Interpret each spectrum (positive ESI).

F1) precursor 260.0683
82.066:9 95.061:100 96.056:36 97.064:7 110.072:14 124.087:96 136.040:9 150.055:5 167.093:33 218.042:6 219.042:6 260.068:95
Low-mass fragments fit 110.072 C5H8N3+, 96.056 C4H6N3+, 95.061 C5H7N2+, 82.066 C5H8N+. No formula scored well. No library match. Retention time: 4.7 min.

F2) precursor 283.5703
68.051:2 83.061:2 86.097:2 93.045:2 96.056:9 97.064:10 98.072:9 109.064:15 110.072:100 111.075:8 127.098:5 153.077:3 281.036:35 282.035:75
No formula scored well. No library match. Retention time: 5.0 min.

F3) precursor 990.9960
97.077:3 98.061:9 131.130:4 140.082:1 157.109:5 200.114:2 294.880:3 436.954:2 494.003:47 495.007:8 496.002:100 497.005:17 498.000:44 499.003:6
Possibly a dimer of the ion at 496.002. Low-mass fragments fit 157.109 C6H13N4O+, 98.061 C5H8NO+. No formula scored well. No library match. Retention time: 5.6 min.

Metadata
Sample origin: Suberea (sponge)
Run details: material: frozen sponge tissue; extract: dichloromethane-methanol (1:1); setting: Solomon Islands; method: C18 reversed phase, positive ESI, Bruker ImpactII Qq-TOF
Data set: Mass spec data for marine sponges of disparate phylogeny
Keywords: Marine sponge, Natural products
